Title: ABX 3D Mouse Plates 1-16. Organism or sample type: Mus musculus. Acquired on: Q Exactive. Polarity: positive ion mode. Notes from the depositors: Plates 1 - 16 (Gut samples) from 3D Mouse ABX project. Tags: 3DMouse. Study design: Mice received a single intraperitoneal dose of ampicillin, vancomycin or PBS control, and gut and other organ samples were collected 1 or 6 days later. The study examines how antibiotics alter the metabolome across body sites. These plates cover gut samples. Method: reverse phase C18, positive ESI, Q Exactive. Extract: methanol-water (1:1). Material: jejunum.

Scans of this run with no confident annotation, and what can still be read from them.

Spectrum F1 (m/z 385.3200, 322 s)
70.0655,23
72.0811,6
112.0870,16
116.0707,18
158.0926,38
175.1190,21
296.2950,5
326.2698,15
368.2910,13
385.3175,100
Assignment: Tentatively C14:0 N-Acyl Arginine, CCCCCCCCCCCCCC(=O)NC(CCCN=C(N)N)C(=O)O or a related isomer (C20H40N4O3, [M+H]+). (p = 0.56).
Annotated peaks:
- 70.0655 C4H8N+
- 72.0811 C4H10N+
- 112.0870 C5H10N3+
- 116.0707 C5H10NO2+
- 158.0926 C6H12N3O2+
- 175.1190 C6H15N4O2+
- 296.2950 C19H38NO+ (loss of CH3N3O2)
- 326.2698 C19H36NO3+ (loss of CH5N3)
- 368.2910 C20H38N3O3+ (loss of NH3)
- 385.3175 C20H41N4O3+ precursor

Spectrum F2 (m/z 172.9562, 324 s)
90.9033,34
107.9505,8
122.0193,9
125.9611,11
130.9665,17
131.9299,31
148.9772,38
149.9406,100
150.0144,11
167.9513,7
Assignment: Likely inorganic or metal-containing ion. (p = 0.80)

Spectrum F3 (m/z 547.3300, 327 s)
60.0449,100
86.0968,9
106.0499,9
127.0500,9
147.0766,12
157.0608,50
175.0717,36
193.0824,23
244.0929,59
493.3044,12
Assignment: By mass alone: 157.0608 C6H9N2O3+, 147.0766 C5H11N2O3+, 127.0500 C5H7N2O2+, 106.0499 C3H8NO3+, 86.0968 C5H12N+, 60.0449 C2H6NO+.

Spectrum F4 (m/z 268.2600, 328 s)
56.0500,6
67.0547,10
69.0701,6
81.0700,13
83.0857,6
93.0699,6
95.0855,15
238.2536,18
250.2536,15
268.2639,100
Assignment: By mass alone: 67.0547 C5H7+, 56.0500 C3H6N+.

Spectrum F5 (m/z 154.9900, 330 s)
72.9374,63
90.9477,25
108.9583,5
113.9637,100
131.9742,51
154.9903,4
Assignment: Likely inorganic or metal-containing ion. (p = 0.80)

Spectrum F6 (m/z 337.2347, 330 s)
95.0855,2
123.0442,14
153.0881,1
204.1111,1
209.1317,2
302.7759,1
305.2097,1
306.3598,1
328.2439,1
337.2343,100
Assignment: Tentative composition C18H34NaO4+. (p = 0.66).
Candidates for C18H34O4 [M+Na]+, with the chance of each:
- 16% Octadecanedioic acid, O=C(O)CCCCCCCCCCCCCCCCC(=O)O
- 4% 5-tridecanoyloxypentanoic acid, CCCCCCCCCCCCC(=O)OCCCCC(=O)O
- 80% none of these
Annotated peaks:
- 95.0855 C7H11+
- 123.0442 C7H7O2+
- 153.0881 C7H14NaO2+
- 305.2097 C17H30NaO3+ (loss of CH4O)
- 337.2343 C18H34NaO4+ precursor

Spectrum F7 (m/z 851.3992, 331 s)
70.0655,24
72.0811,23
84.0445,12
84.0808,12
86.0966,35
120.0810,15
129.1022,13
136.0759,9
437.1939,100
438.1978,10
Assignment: By mass alone: 136.0759 C8H10NO+, 120.0810 C8H10N+, 86.0966 C5H12N+, 84.0808 C5H10N+, 84.0445 C4H6NO+, 72.0811 C4H10N+, 70.0655 C4H8N+.

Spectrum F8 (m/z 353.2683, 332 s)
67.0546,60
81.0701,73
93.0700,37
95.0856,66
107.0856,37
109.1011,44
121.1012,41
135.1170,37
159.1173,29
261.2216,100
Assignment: A weak lead: MG 18:3, C21H36O4, [M+H]+. (p = 0.57).
Annotated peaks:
- 67.0546 C5H7+
- 81.0701 C6H9+
- 93.0700 C7H9+
- 95.0856 C7H11+
- 107.0856 C8H11+
- 109.1011 C8H13+
- 121.1012 C9H13+
- 135.1170 C10H15+
- 159.1173 C12H15+
- 261.2216 C18H29O+ (loss of C3H8O3)

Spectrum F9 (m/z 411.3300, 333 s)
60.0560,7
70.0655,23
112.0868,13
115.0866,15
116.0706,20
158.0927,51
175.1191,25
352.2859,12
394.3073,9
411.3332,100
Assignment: By mass alone: 158.0927 C6H12N3O2+, 116.0706 C5H10NO2+, 115.0866 C5H11N2O+, 112.0868 C5H10N3+, 70.0655 C4H8N+.

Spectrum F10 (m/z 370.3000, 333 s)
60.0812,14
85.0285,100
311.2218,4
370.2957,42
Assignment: By mass alone: 85.0285 C4H5O2+, 60.0812 C3H10N+.

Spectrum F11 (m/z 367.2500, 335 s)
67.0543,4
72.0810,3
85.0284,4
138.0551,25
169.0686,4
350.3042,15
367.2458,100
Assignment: By mass alone: 138.0551 C7H8NO2+, 85.0284 C4H5O2+, 72.0810 C4H10N+, 67.0543 C5H7+.

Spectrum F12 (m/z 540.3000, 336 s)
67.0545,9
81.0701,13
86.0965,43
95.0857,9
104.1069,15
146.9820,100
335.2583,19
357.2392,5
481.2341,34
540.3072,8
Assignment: By mass alone: 104.1069 C5H14NO+, 95.0857 C7H11+, 86.0965 C5H12N+, 81.0701 C6H9+, 67.0545 C5H7+.

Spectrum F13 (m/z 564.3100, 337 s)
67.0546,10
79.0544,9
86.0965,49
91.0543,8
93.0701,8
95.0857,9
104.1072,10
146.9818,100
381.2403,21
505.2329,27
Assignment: By mass alone: 104.1072 C5H14NO+, 95.0857 C7H11+, 93.0701 C7H9+, 91.0543 C7H7+, 86.0965 C5H12N+, 79.0544 C6H7+, 67.0546 C5H7+. Ranked ion formulas (unconfirmed): C25H52NNaO7PS+ 0.09.

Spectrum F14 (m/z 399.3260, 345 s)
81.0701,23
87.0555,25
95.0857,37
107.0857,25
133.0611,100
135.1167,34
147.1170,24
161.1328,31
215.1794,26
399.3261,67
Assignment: Composition C27H43O2+; not identified further. Likely class: Steroids and steroid derivatives. A better scan would help confirm this. (p = 0.96).
Annotated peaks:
- 81.0701 C6H9+
- 95.0857 C7H11+
- 107.0857 C8H11+
- 135.1167 C10H15+
- 147.1170 C11H15+
- 161.1328 C12H17+
- 215.1794 C16H23+
- 399.3261 C27H43O2+ precursor

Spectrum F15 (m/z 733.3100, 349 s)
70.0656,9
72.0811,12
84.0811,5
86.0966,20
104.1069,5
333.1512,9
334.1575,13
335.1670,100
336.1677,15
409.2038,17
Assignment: Precursor loses C12H20O10 to 409.2038. By mass alone: 86.0966 C5H12N+, 72.0811 C4H10N+, 70.0656 C4H8N+.

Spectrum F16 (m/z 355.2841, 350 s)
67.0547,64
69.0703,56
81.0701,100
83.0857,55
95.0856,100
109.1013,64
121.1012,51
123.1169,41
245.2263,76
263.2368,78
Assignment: Ion C21H39O4+, likely [M+H]+ of C21H38O4; structure open. (p = 0.97).
Annotated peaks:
- 67.0547 C5H7+
- 69.0703 C5H9+
- 81.0701 C6H9+
- 83.0857 C6H11+
- 95.0856 C7H11+
- 109.1013 C8H13+
- 121.1012 C9H13+
- 123.1169 C9H15+
- 245.2263 C18H29+
- 263.2368 C18H31O+ (loss of C3H8O3)

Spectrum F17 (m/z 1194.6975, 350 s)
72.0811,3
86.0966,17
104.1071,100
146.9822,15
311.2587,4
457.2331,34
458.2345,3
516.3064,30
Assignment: By mass alone: 104.1071 C5H14NO+, 86.0966 C5H12N+.

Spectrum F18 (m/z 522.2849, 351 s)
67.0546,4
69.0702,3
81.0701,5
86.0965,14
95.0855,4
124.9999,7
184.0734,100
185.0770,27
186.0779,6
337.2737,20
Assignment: Probably LPS 18:2, C24H44NO9P, as [M+H]+. A better scan would help confirm this. (p = 0.71).
Annotated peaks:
- 81.0701 C6H9+
- 86.0965 C5H12N+
- 95.0855 C7H11+
- 124.9999 C2H6O4P+
- 184.0734 C5H15NO4P+
- 337.2737 C21H37O3+

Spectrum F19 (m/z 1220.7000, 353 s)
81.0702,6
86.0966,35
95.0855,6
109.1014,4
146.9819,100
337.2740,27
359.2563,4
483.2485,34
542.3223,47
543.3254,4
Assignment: By mass alone: 95.0855 C7H11+, 86.0966 C5H12N+, 81.0702 C6H9+.

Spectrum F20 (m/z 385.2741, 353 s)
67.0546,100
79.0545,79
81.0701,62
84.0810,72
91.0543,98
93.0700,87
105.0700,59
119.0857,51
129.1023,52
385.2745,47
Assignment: By mass alone: 119.0857 C9H11+, 105.0700 C8H9+, 93.0700 C7H9+, 91.0543 C7H7+, 84.0810 C5H10N+, 81.0701 C6H9+, 79.0545 C6H7+, 67.0546 C5H7+.

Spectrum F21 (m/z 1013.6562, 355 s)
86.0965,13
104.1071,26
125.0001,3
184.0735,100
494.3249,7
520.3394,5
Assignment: A weak lead: LPC 16:0, C24H50NO7P, [2M+Na]+. This ion alone may not settle the call. (p = 0.66).
Annotated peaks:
- 86.0965 C5H12N+
- 104.1071 C5H14NO+

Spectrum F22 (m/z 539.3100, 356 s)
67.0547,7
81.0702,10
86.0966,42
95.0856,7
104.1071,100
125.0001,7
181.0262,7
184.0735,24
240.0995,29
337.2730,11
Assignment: By mass alone: 104.1071 C5H14NO+, 95.0856 C7H11+, 86.0966 C5H12N+, 81.0702 C6H9+, 67.0547 C5H7+.

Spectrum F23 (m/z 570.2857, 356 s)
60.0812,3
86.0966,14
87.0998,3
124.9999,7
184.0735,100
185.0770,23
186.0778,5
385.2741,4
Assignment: A weak lead: LPS 22:6, C28H44NO9P, [M+H]+. A better scan would help confirm this. (p = 0.67).
Annotated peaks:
- 86.0966 C5H12N+
- 124.9999 C2H6O4P+
- 184.0735 C5H15NO4P+
- 385.2741 C25H37O3+

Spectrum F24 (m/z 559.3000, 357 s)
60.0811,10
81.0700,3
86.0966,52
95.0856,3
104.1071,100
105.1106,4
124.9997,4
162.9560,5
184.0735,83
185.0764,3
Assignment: By mass alone: 104.1071 C5H14NO+, 86.0966 C5H12N+, 60.0811 C3H10N+. Ranked ion formulas (unconfirmed): C30H43N2O8+ 0.08.

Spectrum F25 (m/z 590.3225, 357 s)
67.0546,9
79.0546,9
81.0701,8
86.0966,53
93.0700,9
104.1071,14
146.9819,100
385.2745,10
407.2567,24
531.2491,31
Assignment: A weak lead: LPC 22:6, C30H50NO7P, [M+Na]+. (p = 0.60).
Annotated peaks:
- 67.0546 C5H7+
- 79.0546 C6H7+
- 81.0701 C6H9+
- 86.0966 C5H12N+
- 93.0700 C7H9+
- 104.1071 C5H14NO+
- 146.9819 C2H5NaO4P+
- 385.2745 C25H37O3+
- 531.2491 C27H41NaO7P+ (loss of C3H9N)

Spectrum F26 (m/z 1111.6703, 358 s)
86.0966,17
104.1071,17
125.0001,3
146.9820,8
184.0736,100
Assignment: By mass alone: 104.1071 C5H14NO+, 86.0966 C5H12N+.

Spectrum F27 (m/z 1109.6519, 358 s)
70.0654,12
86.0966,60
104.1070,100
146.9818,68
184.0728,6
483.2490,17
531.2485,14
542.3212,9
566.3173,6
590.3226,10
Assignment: Tentative composition C56H100N2NaO14P2+. (p = 0.64).
Annotated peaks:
- 70.0654 C4H8N+
- 86.0966 C5H12N+
- 104.1070 C5H14NO+
- 146.9818 C2H5NaO4P+

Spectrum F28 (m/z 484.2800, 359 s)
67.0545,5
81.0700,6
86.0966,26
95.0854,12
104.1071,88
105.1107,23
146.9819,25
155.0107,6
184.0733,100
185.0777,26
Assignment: Tentative composition C23H44NNaO6P+. A better scan would help confirm this. (p = 0.88).
Annotated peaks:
- 67.0545 C5H7+
- 81.0700 C6H9+
- 86.0966 C5H12N+
- 95.0854 C7H11+
- 104.1071 C5H14NO+
- 146.9819 C2H5NaO4P+

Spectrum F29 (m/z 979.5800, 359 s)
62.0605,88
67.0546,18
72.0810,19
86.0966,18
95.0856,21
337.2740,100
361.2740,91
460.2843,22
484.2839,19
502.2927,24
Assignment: By mass alone: 95.0856 C7H11+, 86.0966 C5H12N+, 72.0810 C4H10N+, 67.0546 C5H7+, 62.0605 C2H8NO+.

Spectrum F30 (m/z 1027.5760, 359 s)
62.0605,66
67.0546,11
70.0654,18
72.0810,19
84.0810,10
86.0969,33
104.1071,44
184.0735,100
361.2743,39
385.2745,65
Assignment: By mass alone: 104.1071 C5H14NO+, 86.0969 C5H12N+, 84.0810 C5H10N+, 72.0810 C4H10N+, 70.0654 C4H8N+, 67.0546 C5H7+, 62.0605 C2H8NO+.

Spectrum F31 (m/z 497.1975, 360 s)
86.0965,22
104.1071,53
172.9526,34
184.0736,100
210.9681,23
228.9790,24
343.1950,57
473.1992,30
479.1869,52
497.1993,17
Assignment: Precursor loses H2O to 479.1869. By mass alone: 104.1071 C5H14NO+, 86.0965 C5H12N+.

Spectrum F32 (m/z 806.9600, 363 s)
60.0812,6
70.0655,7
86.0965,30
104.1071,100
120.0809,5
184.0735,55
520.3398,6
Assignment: By mass alone: 104.1071 C5H14NO+, 86.0965 C5H12N+, 70.0655 C4H8N+, 60.0812 C3H10N+.

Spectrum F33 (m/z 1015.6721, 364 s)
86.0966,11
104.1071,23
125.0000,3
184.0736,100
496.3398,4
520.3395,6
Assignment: A weak lead: LPC 17:1 or its isomer PC O-17:1, C25H50NO7P, [2M+H]+. This ion alone may not settle the call. (p = 0.51).
Annotated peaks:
- 86.0966 C5H12N+
- 104.1071 C5H14NO+
- 184.0736 C5H15NO4P+
- 496.3398 C24H51NO7P+

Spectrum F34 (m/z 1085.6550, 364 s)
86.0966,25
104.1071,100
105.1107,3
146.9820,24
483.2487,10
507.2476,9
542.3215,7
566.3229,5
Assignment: Tentative composition C54H100N2NaO14P2+. (p = 0.64).
Annotated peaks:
- 86.0966 C5H12N+
- 104.1071 C5H14NO+
- 146.9820 C2H5NaO4P+
